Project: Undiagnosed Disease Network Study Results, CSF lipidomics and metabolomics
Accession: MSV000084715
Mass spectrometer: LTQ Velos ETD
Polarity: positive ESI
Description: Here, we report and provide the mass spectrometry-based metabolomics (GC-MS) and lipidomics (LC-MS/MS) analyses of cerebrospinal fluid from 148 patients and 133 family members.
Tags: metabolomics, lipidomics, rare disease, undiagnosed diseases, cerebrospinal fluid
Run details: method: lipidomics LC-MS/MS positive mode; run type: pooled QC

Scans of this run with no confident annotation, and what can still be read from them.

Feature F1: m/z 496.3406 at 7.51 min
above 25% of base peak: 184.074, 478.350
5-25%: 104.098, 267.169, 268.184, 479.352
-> Tentative composition C24H51NO7P+. Much of the strong signal is not assigned to this ion.

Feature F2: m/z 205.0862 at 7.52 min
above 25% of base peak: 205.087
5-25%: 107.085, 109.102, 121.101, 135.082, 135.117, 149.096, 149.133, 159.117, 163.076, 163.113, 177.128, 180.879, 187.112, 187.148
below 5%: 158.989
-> Tentative composition C12H13O3+. A better scan would help confirm this.

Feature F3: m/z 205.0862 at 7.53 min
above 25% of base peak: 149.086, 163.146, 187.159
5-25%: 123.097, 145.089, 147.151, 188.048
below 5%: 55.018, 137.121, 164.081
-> Ion formula C12H13O3+; adduct and structure open. A better scan would help confirm this. Much of the strong signal is not assigned to this ion.

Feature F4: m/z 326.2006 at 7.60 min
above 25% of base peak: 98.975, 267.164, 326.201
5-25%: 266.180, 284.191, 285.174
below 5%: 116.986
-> Precursor loses C2H2O to 284.191, C2H4O2 to 266.180.

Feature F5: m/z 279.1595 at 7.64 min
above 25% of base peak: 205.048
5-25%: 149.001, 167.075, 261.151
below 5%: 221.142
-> Ion formula C16H23O4+; adduct and structure open. A better scan would help confirm this. Much of the strong signal is not assigned to this ion.

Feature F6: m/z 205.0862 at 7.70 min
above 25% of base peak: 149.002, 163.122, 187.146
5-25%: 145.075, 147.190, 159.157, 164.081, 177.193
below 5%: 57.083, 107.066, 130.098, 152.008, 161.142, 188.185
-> Tentative composition C12H13O3+. A better scan would help confirm this. Much of the strong signal is not assigned to this ion.

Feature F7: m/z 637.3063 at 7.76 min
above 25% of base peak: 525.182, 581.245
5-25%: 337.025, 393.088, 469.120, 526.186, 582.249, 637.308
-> Fragment formulas: 581.245 C29H43O8P2+, 525.182 C25H35O8P2+, 469.120 C21H27O8P2+. Tentative composition C33H51O8P2+.
Structure candidates for C33H50O8P2 [M+H]+, most likely first: CC(C)(C)c1ccc(OP2(=O)OCC3(CO2)COP(=O)(Oc2ccc(C(C)(C)C)cc2C(C)(C)C)OC3)c(C(C)(C)C)c1, p=47%; not listed, p=53%

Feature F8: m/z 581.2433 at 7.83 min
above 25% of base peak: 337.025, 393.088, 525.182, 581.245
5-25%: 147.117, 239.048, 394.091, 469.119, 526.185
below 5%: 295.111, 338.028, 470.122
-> Formula candidates: C30H37N4O6S+ 0.09. Precursor loses C4H8 to 525.182. By mass alone: 147.117 C11H15+.

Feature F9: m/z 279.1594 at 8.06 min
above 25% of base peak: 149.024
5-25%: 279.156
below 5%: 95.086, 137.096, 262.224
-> [M+H]+ of C16H22O4; a weak lead is Dibutyl phthalate, CCCCOC(=O)c1ccccc1C(=O)OCCCC or something close to it.
Structure candidates for C16H22O4 [M+H]+, most likely first: Dibutyl phthalate, CCCCOC(=O)c1ccccc1C(=O)OCCCC, p=52%; Diisobutyl phthalate, CC(C)COC(=O)c1ccccc1C(=O)OCC(C)C, p=7%; MEHP, CCCCC(CC)COC(=O)c1ccccc1C(=O)O, p=5%; not listed, p=36%

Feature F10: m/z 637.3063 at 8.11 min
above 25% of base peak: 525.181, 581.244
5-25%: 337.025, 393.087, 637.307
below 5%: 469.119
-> Tentative composition C33H51O8P2+. Another ion of the same compound would help confirm this.

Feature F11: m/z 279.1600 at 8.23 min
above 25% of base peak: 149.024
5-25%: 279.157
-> [M+H]+ of C16H22O4; a weak lead is Dibutyl phthalate, CCCCOC(=O)c1ccccc1C(=O)OCCCC or something close to it.
Structure candidates for C16H22O4 [M+H]+, most likely first: Dibutyl phthalate, CCCCOC(=O)c1ccccc1C(=O)OCCCC, p=36%; not listed, p=64%

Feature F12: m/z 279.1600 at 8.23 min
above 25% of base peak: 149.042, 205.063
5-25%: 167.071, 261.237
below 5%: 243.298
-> Tentative composition C16H23O4+. A better scan would help confirm this. Much of the strong signal is not assigned to this ion.

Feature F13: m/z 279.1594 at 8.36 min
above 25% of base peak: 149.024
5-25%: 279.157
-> Ion C16H23O4+, likely [M+H]+ of C16H22O4; structure open.
Structure candidates for C16H22O4 [M+H]+, most likely first: Dibutyl phthalate, CCCCOC(=O)c1ccccc1C(=O)OCCCC, p=35%; Diisobutyl phthalate, CC(C)COC(=O)c1ccccc1C(=O)OCC(C)C, p=7%; Octyl hydrogen phthalate, CCCCCCCCOC(=O)c1ccccc1C(=O)O, p=6%; not listed, p=52%

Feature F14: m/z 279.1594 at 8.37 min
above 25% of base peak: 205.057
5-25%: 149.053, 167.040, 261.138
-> Ion formula C16H23O4+; adduct and structure open. A better scan would help confirm this. Much of the strong signal is not assigned to this ion.

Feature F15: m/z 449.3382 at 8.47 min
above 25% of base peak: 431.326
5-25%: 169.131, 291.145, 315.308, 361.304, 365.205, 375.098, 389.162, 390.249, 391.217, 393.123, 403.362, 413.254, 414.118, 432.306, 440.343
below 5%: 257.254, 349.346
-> Peaks explained: 431.326 C26H43N2O3+, 349.346 C24H45O+. Tentative composition C26H45N2O4+.

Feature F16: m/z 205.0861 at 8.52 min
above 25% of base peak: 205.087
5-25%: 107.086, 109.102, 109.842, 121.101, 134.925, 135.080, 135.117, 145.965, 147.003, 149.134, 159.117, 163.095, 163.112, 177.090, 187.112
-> Tentative composition C12H13O3+. A better scan would help confirm this.

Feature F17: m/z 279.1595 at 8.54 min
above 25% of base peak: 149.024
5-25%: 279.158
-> [M+H]+ of C16H22O4; a weak lead is Dibutyl phthalate, CCCCOC(=O)c1ccccc1C(=O)OCCCC or something close to it.
Structure candidates for C16H22O4 [M+H]+, most likely first: Dibutyl phthalate, CCCCOC(=O)c1ccccc1C(=O)OCCCC, p=36%; Octyl hydrogen phthalate, CCCCCCCCOC(=O)c1ccccc1C(=O)O, p=7%; Diisobutyl phthalate, CC(C)COC(=O)c1ccccc1C(=O)OCC(C)C, p=6%; not listed, p=51%

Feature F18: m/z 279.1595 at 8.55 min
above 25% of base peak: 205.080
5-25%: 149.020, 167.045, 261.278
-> Ion formula C16H23O4+; adduct and structure open. A better scan would help confirm this. Much of the strong signal is not assigned to this ion.

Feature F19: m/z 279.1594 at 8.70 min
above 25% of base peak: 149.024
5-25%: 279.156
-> [M+H]+ of C16H22O4; a weak lead is Dibutyl phthalate, CCCCOC(=O)c1ccccc1C(=O)OCCCC or something close to it.
Structure candidates for C16H22O4 [M+H]+, most likely first: Dibutyl phthalate, CCCCOC(=O)c1ccccc1C(=O)OCCCC, p=52%; Diisobutyl phthalate, CC(C)COC(=O)c1ccccc1C(=O)OCC(C)C, p=6%; Octyl hydrogen phthalate, CCCCCCCCOC(=O)c1ccccc1C(=O)O, p=5%; not listed, p=37%

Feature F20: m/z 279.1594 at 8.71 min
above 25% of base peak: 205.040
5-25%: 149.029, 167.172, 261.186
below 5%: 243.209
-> Ion formula C16H23O4+; adduct and structure open. A better scan would help confirm this. Much of the strong signal is not assigned to this ion.

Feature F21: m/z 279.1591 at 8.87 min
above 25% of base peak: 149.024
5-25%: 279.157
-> [M+H]+ of C16H22O4; a weak lead is Dibutyl phthalate, CCCCOC(=O)c1ccccc1C(=O)OCCCC or something close to it.
Structure candidates for C16H22O4 [M+H]+, most likely first: Dibutyl phthalate, CCCCOC(=O)c1ccccc1C(=O)OCCCC, p=52%; Diisobutyl phthalate, CC(C)COC(=O)c1ccccc1C(=O)OCC(C)C, p=6%; Octyl hydrogen phthalate, CCCCCCCCOC(=O)c1ccccc1C(=O)O, p=4%; not listed, p=38%

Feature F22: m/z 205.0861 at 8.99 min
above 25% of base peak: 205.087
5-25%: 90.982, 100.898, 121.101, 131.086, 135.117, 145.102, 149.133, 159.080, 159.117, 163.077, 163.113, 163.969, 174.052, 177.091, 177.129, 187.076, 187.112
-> Tentative composition C12H13O3+. A better scan would help confirm this.

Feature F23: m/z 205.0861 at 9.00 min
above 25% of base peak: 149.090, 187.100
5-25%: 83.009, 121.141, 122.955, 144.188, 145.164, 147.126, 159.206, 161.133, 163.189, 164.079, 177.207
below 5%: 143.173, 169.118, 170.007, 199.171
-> Tentative composition C12H13O3+. A better scan would help confirm this. Much of the strong signal is not assigned to this ion.

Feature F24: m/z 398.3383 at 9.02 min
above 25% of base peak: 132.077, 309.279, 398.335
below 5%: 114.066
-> Formula candidates: C22H44N3O3+ 0.80. Top candidate: [M+H]+ of C22H43N3O3. If C22H44N3O3+: assigned ions: 309.279 C20H37O2+, 132.077 C4H10N3O2+.

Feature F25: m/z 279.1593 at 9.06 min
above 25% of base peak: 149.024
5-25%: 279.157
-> [M+H]+ of C16H22O4; a weak lead is Dibutyl phthalate, CCCCOC(=O)c1ccccc1C(=O)OCCCC or something close to it.
Structure candidates for C16H22O4 [M+H]+, most likely first: Dibutyl phthalate, CCCCOC(=O)c1ccccc1C(=O)OCCCC, p=52%; Diisobutyl phthalate, CC(C)COC(=O)c1ccccc1C(=O)OCC(C)C, p=7%; Octyl hydrogen phthalate, CCCCCCCCOC(=O)c1ccccc1C(=O)O, p=5%; not listed, p=36%
